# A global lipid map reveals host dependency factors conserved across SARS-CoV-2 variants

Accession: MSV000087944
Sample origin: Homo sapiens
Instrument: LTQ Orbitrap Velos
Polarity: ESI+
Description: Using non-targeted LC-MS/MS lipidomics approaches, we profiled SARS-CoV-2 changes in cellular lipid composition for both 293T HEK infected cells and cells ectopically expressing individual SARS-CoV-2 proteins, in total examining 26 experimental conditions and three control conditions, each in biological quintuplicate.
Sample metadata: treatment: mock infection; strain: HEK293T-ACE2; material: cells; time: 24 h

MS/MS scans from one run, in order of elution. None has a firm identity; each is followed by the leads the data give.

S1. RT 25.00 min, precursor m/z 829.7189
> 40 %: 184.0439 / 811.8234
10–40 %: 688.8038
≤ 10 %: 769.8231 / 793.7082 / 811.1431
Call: A weak lead: PE-Cer 46:1;O2, C48H97N2O6P, [M+H]+. A better scan would help confirm this.

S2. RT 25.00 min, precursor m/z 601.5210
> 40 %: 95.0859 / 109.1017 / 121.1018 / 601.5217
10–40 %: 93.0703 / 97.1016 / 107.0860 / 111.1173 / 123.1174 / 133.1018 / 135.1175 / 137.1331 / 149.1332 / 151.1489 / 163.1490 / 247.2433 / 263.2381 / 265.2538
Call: C39H69O4+; most likely C39H70O5 as [M+H-H2O]+. No structure assigned.
Peak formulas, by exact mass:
- 601.5217 C39H69O4+ (precursor)
- 265.2538 C18H33O+
- 263.2381 C18H31O+
- 247.2433 C18H31+
- 163.1490 C12H19+
- 151.1489 C11H19+
- 149.1332 C11H17+
- 137.1331 C10H17+
- 135.1175 C10H15+
- 133.1018 C10H13+
- 123.1174 C9H15+
- 121.1018 C9H13+
- 111.1173 C8H15+
- 109.1017 C8H13+
- 107.0860 C8H11+
- 97.1016 C7H13+
- 95.0859 C7H11+
- 93.0703 C7H9+

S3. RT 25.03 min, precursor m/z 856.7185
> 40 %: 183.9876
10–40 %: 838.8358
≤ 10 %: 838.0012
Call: Best ion formula, uncertain: C50H99NO7P+. A better scan would help confirm this.

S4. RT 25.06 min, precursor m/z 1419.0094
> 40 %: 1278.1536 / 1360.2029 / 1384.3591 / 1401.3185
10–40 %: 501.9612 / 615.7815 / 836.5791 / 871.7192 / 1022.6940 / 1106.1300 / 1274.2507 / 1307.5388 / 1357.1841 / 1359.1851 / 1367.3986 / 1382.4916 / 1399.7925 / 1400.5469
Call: Best ion formula, uncertain: C77H146NO17P2+. A better scan would help confirm this. Much of the strong signal is not assigned to this ion.

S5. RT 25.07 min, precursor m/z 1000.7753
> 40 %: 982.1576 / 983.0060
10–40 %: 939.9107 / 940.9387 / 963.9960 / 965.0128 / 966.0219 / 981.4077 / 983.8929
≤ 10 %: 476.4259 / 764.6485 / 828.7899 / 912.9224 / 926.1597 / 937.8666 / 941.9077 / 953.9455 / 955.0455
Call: Best ion formula, uncertain: C60H107NO8P+. A better scan would help confirm this. Much of the strong signal is not assigned to this ion.

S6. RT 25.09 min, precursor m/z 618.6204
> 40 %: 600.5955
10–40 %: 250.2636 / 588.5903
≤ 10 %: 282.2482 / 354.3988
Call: Best ion formula, uncertain: C41H80NO2+. Much of the strong signal is not assigned to this ion.

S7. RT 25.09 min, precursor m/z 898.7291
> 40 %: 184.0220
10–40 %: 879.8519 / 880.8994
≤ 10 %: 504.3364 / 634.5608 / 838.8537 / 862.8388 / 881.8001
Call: Best ion formula, uncertain: C52H101NO8P+. A better scan would help confirm this.

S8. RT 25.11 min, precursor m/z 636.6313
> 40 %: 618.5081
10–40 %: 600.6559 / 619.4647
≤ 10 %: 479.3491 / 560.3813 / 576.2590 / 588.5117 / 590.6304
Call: Best ion formula, uncertain: C41H82NO3+. A better scan would help confirm this. Much of the strong signal is not assigned to this ion.

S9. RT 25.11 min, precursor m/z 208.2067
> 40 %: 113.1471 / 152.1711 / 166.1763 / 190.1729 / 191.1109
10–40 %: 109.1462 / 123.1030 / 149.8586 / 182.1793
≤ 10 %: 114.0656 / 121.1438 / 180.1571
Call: Best ion formula, uncertain: C14H26N+. Much of the strong signal is not assigned to this ion.

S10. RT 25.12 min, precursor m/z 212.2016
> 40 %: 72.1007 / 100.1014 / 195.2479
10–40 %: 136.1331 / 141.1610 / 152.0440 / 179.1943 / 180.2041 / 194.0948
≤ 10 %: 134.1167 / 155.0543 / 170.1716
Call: Best ion formula, uncertain: C13H26NO+. Much of the strong signal is not assigned to this ion.

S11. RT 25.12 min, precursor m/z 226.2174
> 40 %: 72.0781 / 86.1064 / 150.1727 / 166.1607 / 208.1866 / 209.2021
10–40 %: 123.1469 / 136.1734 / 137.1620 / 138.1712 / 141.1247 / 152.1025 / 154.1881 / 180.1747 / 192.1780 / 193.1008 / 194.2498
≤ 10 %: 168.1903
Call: Best ion formula, uncertain: C14H28NO+. A better scan would help confirm this. Much of the strong signal is not assigned to this ion.

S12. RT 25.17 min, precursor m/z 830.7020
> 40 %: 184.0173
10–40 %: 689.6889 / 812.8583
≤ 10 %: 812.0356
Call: A weak lead: PE O-43:1, C48H96NO7P, [M+H]+.
Peak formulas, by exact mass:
- 184.0173 C7H7NO3P+

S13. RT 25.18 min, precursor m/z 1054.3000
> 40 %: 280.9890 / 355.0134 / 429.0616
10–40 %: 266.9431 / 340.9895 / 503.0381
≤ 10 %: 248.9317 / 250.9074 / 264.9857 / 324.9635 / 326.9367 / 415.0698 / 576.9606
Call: Likely siloxane background ion. A better scan would help confirm this.

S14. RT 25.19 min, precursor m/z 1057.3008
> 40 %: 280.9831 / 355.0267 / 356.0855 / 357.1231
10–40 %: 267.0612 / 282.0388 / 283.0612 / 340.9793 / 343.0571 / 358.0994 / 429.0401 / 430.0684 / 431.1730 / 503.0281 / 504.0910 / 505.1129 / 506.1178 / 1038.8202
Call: Likely siloxane background ion. A better scan would help confirm this.

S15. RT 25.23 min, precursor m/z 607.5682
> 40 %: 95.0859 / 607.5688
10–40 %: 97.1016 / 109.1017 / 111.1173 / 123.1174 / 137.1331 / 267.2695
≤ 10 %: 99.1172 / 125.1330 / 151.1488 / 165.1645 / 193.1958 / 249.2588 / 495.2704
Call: Ion formula C39H75O4+; adduct and structure open.
Peak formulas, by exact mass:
- 607.5688 C39H75O4+ (precursor)
- 267.2695 C18H35O+
- 249.2588 C18H33+
- 165.1645 C12H21+
- 151.1488 C11H19+
- 137.1331 C10H17+
- 125.1330 C9H17+
- 123.1174 C9H15+
- 111.1173 C8H15+
- 109.1017 C8H13+
- 99.1172 C7H15+
- 97.1016 C7H13+
- 95.0859 C7H11+

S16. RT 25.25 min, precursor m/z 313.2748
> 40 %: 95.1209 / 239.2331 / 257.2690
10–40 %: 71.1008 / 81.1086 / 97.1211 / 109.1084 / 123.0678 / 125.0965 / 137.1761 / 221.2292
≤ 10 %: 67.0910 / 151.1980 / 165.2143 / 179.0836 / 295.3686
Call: Best ion formula, uncertain: C19H37O3+. A better scan would help confirm this. Much of the strong signal is not assigned to this ion.

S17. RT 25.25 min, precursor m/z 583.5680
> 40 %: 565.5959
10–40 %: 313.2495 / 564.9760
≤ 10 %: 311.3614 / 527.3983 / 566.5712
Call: Best ion formula, uncertain: C37H75O4+. A better scan would help confirm this. Much of the strong signal is not assigned to this ion.

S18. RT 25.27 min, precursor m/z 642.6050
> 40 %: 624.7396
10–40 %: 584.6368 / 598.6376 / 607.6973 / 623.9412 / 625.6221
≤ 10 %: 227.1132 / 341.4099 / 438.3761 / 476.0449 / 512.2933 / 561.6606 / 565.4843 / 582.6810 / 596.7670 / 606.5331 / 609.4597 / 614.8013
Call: Ion formula C39H80NO5+; adduct and structure open. A better scan would help confirm this.

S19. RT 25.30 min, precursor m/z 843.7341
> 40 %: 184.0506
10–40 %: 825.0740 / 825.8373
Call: Likely the lipid SM 44:1;O2 (C49H99N2O6P, [M+H]+). A better scan would help confirm this.

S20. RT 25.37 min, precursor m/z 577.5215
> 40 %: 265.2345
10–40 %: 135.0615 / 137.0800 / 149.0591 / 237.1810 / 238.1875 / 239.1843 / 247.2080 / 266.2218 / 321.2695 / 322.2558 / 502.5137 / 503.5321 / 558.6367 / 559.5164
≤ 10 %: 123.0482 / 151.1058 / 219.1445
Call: Ion formula C37H69O4+; adduct and structure open. A better scan would help confirm this. Much of the strong signal is not assigned to this ion.

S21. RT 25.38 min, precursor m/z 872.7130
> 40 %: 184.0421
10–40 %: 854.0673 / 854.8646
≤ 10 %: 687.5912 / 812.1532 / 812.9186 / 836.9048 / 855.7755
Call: Ion formula C50H99NO8P+; adduct and structure open. A better scan would help confirm this.

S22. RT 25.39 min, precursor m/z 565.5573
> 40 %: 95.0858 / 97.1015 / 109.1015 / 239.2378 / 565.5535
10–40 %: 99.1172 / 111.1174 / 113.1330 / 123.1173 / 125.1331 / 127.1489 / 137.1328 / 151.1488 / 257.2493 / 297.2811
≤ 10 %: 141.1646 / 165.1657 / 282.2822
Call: Formula candidates: C37H73O3+ (94% of fragment height). The first would be C37H72O3 as [M+H]+. Under C37H73O3+: peaks explained: 297.2811 C19H37O2+, 257.2493 C16H33O2+, 239.2378 C16H31O+, 151.1488 C11H19+, 141.1646 C10H21+, 137.1328 C10H17+, 127.1489 C9H19+, 125.1331 C9H17+, 123.1173 C9H15+, 113.1330 C8H17+, 111.1174 C8H15+, 109.1015 C8H13+, 99.1172 C7H15+, 97.1015 C7H13+, 95.0858 C7H11+.

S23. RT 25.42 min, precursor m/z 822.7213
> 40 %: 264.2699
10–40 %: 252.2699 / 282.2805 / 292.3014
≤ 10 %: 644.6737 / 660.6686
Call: A weak lead: HexCer 44:1;O2, C50H97NO8, [M+H-H2O]+.
Peak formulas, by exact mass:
- 644.6737 C44H86NO+
- 292.3014 C20H38N+
- 282.2805 C18H36NO+
- 264.2699 C18H34N+
- 252.2699 C17H34N+

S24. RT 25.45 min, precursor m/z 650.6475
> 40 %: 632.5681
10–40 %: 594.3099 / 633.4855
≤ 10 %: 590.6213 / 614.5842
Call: Ion formula C42H84NO3+; adduct and structure open. A better scan would help confirm this. Much of the strong signal is not assigned to this ion.

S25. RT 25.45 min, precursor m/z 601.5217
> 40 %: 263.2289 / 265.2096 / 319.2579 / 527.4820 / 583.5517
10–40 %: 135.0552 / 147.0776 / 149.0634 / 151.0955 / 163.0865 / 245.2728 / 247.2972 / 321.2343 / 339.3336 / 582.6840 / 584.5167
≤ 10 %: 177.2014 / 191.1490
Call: Best ion formula, uncertain: C39H69O4+. A better scan would help confirm this. Much of the strong signal is not assigned to this ion.
